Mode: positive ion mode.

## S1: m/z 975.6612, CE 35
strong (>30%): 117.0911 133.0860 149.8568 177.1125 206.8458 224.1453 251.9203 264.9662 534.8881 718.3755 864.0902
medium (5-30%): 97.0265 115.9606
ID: Small ions: 117.0911 C6H13O2+. Retention time: 0.1 min.

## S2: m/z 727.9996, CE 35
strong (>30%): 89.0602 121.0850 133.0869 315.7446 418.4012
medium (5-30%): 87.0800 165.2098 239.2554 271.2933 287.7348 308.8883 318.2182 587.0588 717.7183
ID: Small ions: 121.0850 C5H13O3+, 89.0602 C4H9O2+. Possible markers: 89.0602 (polyethylene glycol unit). The spectrum may be mixed. Retention time: 0.1 min.

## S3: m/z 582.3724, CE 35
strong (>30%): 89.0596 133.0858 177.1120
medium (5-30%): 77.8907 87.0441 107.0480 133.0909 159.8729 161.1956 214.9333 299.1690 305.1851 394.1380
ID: Small ions: 89.0596 C4H9O2+, 87.0441 C4H7O2+. Possible markers: 89.0596 (polyethylene glycol unit). The spectrum may be mixed. Retention time: 0.2 min.

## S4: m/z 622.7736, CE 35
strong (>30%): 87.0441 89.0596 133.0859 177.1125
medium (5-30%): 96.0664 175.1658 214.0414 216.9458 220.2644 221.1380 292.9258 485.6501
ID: Small ions: 89.0596 C4H9O2+, 87.0441 C4H7O2+. Possible markers: 89.0596 (polyethylene glycol unit). The spectrum may be mixed. Retention time: 1.1 min.

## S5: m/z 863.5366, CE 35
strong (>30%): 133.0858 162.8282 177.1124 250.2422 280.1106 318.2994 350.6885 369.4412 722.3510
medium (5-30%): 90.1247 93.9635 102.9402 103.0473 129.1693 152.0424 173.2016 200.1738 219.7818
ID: Small ions: 173.2016 C10H25N2+. The spectrum may be mixed. Retention time: 0.2 min.

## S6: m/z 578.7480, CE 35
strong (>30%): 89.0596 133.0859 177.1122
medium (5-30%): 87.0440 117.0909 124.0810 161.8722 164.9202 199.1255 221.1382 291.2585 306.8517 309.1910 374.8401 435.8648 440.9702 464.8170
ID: Small ions: 117.0909 C6H13O2+, 89.0596 C4H9O2+, 87.0440 C4H7O2+. Possible markers: 89.0596 (polyethylene glycol unit). The spectrum may be mixed. Retention time: 1.0 min.

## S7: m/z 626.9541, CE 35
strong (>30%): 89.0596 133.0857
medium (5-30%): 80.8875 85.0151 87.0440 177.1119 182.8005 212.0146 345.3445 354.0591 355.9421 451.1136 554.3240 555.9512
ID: Small ions: 89.0596 C4H9O2+, 87.0440 C4H7O2+. Possible markers: 89.0596 (polyethylene glycol unit). Retention time: 0.4 min.

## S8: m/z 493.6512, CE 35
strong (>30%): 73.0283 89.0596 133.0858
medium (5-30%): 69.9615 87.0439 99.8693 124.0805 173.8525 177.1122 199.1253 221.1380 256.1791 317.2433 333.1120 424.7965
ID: Small ions: 89.0596 C4H9O2+, 87.0439 C4H7O2+, 73.0283 C3H5O2+. Possible markers: 89.0596 (polyethylene glycol unit). Retention time: 0.0 min.

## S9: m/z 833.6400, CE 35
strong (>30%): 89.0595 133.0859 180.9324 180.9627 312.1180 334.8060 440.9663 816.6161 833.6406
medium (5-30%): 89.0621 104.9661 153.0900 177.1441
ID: Small ions: 89.0595 C4H9O2+. Possible markers: 89.0595 (polyethylene glycol unit). Retention time: 1.0 min.

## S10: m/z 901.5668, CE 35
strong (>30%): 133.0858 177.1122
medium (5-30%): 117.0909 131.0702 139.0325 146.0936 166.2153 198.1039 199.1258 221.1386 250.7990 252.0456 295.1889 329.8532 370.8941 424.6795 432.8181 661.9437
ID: Small ions: 131.0702 C6H11O3+, 117.0909 C6H13O2+. Retention time: 1.4 min.

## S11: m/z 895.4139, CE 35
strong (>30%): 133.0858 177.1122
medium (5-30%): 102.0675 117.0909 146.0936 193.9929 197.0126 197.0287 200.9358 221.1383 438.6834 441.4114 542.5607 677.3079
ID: Small ions: 117.0909 C6H13O2+. The spectrum may be mixed. Retention time: 1.3 min.

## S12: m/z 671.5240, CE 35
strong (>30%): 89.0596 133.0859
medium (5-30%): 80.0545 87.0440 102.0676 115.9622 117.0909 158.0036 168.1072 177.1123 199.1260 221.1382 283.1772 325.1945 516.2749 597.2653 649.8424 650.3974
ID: Small ions: 117.0909 C6H13O2+, 89.0596 C4H9O2+, 87.0440 C4H7O2+. Possible markers: 89.0596 (polyethylene glycol unit). Retention time: 1.4 min.

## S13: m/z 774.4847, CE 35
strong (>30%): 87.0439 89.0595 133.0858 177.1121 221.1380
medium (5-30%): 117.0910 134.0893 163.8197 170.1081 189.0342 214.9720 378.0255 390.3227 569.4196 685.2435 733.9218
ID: Small ions: 117.0910 C6H13O2+, 89.0595 C4H9O2+, 87.0439 C4H7O2+. Possible markers: 89.0595 (polyethylene glycol unit). Retention time: 1.3 min.

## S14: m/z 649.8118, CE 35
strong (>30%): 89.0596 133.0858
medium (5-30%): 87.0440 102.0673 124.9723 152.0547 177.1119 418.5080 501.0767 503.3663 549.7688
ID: Small ions: 89.0596 C4H9O2+, 87.0440 C4H7O2+. Possible markers: 89.0596 (polyethylene glycol unit). The spectrum may be mixed. Retention time: 1.4 min.

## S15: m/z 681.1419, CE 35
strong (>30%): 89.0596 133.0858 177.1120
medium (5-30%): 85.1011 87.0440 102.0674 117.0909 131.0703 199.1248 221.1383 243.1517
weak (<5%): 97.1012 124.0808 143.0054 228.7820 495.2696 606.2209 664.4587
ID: Small ions: 131.0703 C6H11O3+, 89.0596 C4H9O2+, 87.0440 C4H7O2+, 85.1011 C6H13+. Possible markers: 89.0596 (polyethylene glycol unit). The spectrum may be mixed. Retention time: 1.1 min.

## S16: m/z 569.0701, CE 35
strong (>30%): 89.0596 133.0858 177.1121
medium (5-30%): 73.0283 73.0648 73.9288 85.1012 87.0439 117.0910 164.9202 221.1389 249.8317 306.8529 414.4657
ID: Small ions: 117.0910 C6H13O2+, 89.0596 C4H9O2+, 87.0439 C4H7O2+, 85.1012 C6H13+, 73.0648 C4H9O+, 73.0283 C3H5O2+. Possible markers: 89.0596 (polyethylene glycol unit). The spectrum may be mixed. Retention time: 0.2 min.

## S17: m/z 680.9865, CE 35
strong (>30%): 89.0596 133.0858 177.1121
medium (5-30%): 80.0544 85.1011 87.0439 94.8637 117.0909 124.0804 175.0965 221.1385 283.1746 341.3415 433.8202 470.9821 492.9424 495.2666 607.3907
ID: Small ions: 117.0909 C6H13O2+, 89.0596 C4H9O2+, 87.0439 C4H7O2+, 85.1011 C6H13+. Possible markers: 89.0596 (polyethylene glycol unit). Retention time: 0.5 min.

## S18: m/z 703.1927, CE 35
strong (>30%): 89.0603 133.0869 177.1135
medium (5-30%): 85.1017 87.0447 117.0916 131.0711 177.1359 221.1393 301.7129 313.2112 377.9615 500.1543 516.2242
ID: Small ions: 117.0916 C6H13O2+, 89.0603 C4H9O2+, 87.0447 C4H7O2+, 85.1017 C6H13+. Possible markers: 89.0603 (polyethylene glycol unit). Retention time: 1.4 min.

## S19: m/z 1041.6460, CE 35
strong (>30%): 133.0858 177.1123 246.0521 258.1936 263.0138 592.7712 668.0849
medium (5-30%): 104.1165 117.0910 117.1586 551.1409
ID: Small ions: 117.0910 C6H13O2+. Retention time: 1.4 min.

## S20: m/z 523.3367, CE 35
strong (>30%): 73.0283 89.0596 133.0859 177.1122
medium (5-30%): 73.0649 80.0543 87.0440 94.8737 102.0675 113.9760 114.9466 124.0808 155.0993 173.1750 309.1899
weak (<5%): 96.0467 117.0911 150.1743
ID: Small ions: 173.1750 C8H21N4+, 89.0596 C4H9O2+, 87.0440 C4H7O2+, 73.0649 C4H9O+, 73.0283 C3H5O2+. Possible markers: 89.0596 (polyethylene glycol unit). The spectrum may be mixed. Retention time: 0.9 min.

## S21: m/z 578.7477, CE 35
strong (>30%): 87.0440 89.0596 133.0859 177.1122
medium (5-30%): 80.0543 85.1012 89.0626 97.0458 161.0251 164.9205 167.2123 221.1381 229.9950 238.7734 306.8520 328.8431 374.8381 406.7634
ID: Small ions: 89.0596 C4H9O2+, 87.0440 C4H7O2+, 85.1012 C6H13+. Possible markers: 89.0596 (polyethylene glycol unit). The spectrum may be mixed. Retention time: 0.4 min.

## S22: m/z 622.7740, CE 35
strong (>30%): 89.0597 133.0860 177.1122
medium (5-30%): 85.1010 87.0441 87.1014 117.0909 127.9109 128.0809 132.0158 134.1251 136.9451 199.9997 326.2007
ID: Small ions: 128.0809 C5H10N3O+, 117.0909 C6H13O2+, 89.0597 C4H9O2+, 87.0441 C4H7O2+, 85.1010 C6H13+. Possible markers: 89.0597 (polyethylene glycol unit). The spectrum may be mixed. Retention time: 0.4 min.

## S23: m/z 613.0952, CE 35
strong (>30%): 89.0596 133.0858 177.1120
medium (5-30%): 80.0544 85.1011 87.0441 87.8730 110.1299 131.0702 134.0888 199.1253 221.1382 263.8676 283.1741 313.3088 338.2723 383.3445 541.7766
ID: Small ions: 131.0702 C6H11O3+, 89.0596 C4H9O2+, 87.0441 C4H7O2+, 85.1011 C6H13+. Possible markers: 89.0596 (polyethylene glycol unit). Formula candidates: C26H26ClO15+ 0.15. Retention time: 0.4 min.

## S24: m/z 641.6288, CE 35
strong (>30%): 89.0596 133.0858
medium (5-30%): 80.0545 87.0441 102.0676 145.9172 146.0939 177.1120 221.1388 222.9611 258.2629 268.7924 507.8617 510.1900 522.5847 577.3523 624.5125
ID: Small ions: 89.0596 C4H9O2+, 87.0441 C4H7O2+. Possible markers: 89.0596 (polyethylene glycol unit). Retention time: 1.4 min.

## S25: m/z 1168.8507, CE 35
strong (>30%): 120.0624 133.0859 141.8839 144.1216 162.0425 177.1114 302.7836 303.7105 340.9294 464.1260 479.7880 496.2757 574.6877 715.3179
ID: Best ion formula, uncertain: C58H122NO21+. A better scan would help confirm this. Much of the strong signal is not assigned to this ion. Retention time: 0.9 min.

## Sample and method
Organism or sample type: Homo sapiens
Instrument: Obitrap ID-X Tribrid
Study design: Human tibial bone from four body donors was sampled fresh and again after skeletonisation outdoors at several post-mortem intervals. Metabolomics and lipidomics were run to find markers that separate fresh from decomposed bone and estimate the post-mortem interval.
Sample metadata: time: 2-10 days (fresh, pre-placement); decomposition stage: Fresh; method: reversed-phase C18, positive ESI, lipidomics; material: tibial bone; clinical group: deceased body donor
Study: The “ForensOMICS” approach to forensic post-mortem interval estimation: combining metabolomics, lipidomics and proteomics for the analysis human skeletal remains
